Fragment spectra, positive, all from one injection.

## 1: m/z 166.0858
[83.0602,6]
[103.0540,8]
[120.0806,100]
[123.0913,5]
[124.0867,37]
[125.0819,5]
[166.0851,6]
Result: [M+H]+ of C9H11NO2, probably Phenylalanine, NC(Cc1ccccc1)C(=O)O. Class: Carboxylic acids and derivatives. Estimated probability 0.88. RT = 268 s.
Candidates for C9H11NO2 [M+H]+, with the chance of each: 0.88 Phenylalanine, NC(Cc1ccccc1)C(=O)O; 0.12 not listed

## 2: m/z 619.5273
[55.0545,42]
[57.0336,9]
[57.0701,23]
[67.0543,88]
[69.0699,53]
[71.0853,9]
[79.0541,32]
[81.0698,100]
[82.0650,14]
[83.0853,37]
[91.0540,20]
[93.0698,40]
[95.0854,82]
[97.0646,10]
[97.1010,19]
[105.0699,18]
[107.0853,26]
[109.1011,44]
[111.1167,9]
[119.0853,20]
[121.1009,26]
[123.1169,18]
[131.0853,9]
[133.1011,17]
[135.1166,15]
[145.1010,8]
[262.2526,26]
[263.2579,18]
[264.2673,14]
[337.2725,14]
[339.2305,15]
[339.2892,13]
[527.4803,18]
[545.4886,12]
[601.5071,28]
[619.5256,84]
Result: Fragments: 81.0698 C6H9+, 67.0543 C5H7+. C39H71O5+; most likely C39H70O5 as [M+H]+. No structure assigned. Estimated probability 0.80. RT = 262 s

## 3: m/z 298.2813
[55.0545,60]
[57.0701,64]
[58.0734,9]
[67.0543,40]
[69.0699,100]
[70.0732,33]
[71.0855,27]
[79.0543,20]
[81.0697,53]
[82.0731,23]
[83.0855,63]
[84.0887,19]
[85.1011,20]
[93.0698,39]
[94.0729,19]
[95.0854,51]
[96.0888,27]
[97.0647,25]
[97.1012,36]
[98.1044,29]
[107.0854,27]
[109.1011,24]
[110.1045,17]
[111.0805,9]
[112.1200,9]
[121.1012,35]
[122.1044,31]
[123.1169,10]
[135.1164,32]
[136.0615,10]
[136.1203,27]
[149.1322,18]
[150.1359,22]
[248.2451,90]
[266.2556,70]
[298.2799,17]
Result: A weak lead: FA 18:1 methyl ester, C19H36O2, [M+H]+. The selected precursor is its M+1 isotope peak. Estimated probability 0.57. RT = 272 s

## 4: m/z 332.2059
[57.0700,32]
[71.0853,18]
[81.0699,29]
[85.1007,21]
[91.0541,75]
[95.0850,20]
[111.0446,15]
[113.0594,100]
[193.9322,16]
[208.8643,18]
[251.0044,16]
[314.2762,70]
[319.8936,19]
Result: Tentative composition C16H30NO6+. This scan alone may not settle the call. Estimated probability 0.72. RT = 273 s

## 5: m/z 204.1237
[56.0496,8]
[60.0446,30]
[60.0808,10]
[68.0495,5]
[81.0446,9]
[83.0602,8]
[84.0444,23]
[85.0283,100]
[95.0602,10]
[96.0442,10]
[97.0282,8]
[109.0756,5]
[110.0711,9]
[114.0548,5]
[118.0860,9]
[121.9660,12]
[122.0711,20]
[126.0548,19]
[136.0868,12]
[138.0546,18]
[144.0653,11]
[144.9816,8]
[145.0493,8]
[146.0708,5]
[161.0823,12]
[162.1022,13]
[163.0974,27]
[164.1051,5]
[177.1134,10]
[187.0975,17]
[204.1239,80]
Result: Tentative composition C10H14N5+. This scan alone may not settle the call. RT = 253 s

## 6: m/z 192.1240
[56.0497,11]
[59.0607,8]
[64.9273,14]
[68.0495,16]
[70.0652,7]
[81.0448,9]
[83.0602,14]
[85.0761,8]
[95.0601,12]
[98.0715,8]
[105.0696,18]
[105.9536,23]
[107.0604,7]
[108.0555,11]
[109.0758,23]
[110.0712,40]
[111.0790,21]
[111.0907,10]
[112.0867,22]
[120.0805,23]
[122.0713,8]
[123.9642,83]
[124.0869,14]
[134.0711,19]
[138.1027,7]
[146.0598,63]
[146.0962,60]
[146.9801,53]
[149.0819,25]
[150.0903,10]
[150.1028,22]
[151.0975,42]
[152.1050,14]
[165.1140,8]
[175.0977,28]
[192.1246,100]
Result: Fragment formulas: 175.0977 C9H11N4+, 151.0975 C7H11N4+, 149.0819 C7H9N4+, 110.0712 C5H8N3+. Tentative composition C9H14N5+. Estimated probability 0.57. RT = 258 s

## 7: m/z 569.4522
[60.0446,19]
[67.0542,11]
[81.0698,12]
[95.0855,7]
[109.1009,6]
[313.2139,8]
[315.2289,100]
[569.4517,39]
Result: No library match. No confident formula. Fragments with one fitting formula: 109.1009 C8H13+, 95.0855 C7H11+, 81.0698 C6H9+, 67.0542 C5H7+, 60.0446 C2H6NO+. RT = 257 s

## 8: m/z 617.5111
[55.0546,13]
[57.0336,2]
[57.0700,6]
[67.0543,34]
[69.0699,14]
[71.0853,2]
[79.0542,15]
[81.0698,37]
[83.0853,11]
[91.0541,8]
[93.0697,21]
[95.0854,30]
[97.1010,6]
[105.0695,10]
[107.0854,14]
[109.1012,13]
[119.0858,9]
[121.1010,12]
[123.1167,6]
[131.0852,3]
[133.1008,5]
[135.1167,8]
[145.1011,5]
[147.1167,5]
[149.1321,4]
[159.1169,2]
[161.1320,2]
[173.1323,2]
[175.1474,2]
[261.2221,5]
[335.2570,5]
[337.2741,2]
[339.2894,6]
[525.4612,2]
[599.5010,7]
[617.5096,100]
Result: Fragment formulas: 95.0854 C7H11+, 93.0697 C7H9+, 81.0698 C6H9+, 67.0543 C5H7+. Tentative composition C39H69O5+. RT = 256 s

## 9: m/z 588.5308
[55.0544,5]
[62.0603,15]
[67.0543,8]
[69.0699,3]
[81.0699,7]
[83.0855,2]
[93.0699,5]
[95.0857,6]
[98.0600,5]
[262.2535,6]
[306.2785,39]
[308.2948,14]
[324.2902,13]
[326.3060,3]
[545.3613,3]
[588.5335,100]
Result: C38H70NO3+; most likely C38H69NO3 as [M+H]+. No structure assigned. Estimated probability 0.89. RT = 258 s.
Candidates for C38H69NO3 [M+H]+, with the chance of each: 0.19 CCCCCC=CCC=CCCCCCCCC(=O)NCCOC(=O)CCCCCCCC=CCCCCCCCC (in silico); 0.81 not listed

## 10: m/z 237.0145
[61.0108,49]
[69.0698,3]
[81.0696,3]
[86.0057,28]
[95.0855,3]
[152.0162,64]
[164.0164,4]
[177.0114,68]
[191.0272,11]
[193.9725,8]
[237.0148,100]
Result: Peaks explained: 177.0114 C8H5N2OS+, 152.0162 C7H6NOS+, 61.0108 C2H5S+. Tentatively 2-(4,5-dihydro-1,3-thiazol-2-yl)-1,3-benzothiazol-6-ol, Oc1ccc2nc(C3=NCCS3)sc2c1 (C10H8N2OS2, [M+H]+). Class: Benzothiazoles. Estimated probability 0.52. RT = 268 s.
Candidates for C10H8N2OS2 [M+H]+, with the chance of each: 0.52 2-(4,5-dihydro-1,3-thiazol-2-yl)-1,3-benzothiazol-6-ol, Oc1ccc2nc(C3=NCCS3)sc2c1; 0.04 2-(4,5-dihydro-1,3-thiazol-2-yl)-1,2-benzothiazol-3-one, O=c1c2ccccc2sn1C1=NCCS1; 0.04 2-(4,5-dihydro-1,3-thiazol-2-yl)-1,3-benzothiazol-4-ol, Oc1cccc2sc(C3=NCCS3)nc12; 0.40 not listed

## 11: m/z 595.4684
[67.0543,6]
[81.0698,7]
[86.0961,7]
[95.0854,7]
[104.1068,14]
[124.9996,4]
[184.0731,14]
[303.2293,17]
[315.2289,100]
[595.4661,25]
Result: [M+Na]+ of C37H64O4; a weak lead is CCCCCC=CCC=CCCCCCCCC(=O)OC(C=CCC=CCCCCCC)CCCCCCC(=O)O or something close to it. Class: Fatty Acyls. Estimated probability 0.55. RT = 258 s.
Candidates for C37H64O4 [M+Na]+, with the chance of each: 0.55 CCCCCC=CCC=CCCCCCCCC(=O)OC(C=CCC=CCCCCCC)CCCCCCC(=O)O; 0.05 octadeca-9,12-dienoyloxymethyl octadeca-9,12-dienoate, CCCCCC=CCC=CCCCCCCCC(=O)OCOC(=O)CCCCCCCC=CCC=CCCCCC; 0.04 CCCCCC=CCC=CC(CCCCCCC(=O)O)OC(=O)CCCCCCCC=CCC=CCCCCCC; 0.36 not listed

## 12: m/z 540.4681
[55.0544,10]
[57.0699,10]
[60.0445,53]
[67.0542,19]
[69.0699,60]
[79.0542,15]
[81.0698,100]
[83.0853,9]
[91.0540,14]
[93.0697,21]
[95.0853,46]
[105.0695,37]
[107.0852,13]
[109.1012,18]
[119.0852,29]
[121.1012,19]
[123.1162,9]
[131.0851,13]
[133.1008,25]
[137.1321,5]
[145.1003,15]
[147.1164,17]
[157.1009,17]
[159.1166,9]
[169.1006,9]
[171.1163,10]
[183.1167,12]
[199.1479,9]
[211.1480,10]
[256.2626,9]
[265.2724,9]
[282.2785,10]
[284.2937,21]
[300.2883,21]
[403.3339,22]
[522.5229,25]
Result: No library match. No confident formula. Fragments with one fitting formula: 105.0695 C8H9+, 95.0853 C7H11+, 81.0698 C6H9+, 69.0699 C5H9+, 60.0445 C2H6NO+. RT = 274 s

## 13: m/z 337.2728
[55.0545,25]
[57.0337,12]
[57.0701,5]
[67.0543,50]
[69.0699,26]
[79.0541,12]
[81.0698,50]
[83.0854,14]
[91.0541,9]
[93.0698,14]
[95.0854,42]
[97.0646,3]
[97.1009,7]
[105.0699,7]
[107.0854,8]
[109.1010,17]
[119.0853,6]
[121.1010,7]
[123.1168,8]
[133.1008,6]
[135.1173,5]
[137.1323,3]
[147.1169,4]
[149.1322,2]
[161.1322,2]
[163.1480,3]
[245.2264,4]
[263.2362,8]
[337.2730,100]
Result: Peaks explained: 95.0854 C7H11+, 81.0698 C6H9+, 69.0699 C5H9+, 67.0543 C5H7+. Probably MG 18:2, C21H38O4, as [M+H-H2O]+. Estimated probability 0.70. RT = 263 s

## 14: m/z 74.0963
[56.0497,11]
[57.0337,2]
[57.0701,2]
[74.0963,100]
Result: Tentative composition C4H12N+. RT = 254 s

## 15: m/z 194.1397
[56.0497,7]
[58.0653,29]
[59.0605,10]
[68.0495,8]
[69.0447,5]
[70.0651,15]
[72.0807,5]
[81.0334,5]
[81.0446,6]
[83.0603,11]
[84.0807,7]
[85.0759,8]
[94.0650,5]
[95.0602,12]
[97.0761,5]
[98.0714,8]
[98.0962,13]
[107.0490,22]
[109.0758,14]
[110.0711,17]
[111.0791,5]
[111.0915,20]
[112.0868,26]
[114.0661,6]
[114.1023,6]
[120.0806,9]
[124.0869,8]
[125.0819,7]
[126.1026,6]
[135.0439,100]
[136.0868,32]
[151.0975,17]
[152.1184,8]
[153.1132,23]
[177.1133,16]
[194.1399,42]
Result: Fragments: 136.0868 C7H10N3+, 112.0868 C5H10N3+, 58.0653 C3H8N+. Tentative composition C9H16N5+. Estimated probability 0.83. RT = 269 s

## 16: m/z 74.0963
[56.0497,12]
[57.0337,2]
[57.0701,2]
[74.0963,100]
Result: Tentative composition C4H12N+. RT = 275 s

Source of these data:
Organism or sample type: Mus musculus
MS platform: Q Exactive
Method: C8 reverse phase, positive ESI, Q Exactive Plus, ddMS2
Health: Chagas disease (infected)
Stomach position: left
Time: 89 days
Material: stomach tissue
Data set: Mice GIMap Stomach Positive
MassIVE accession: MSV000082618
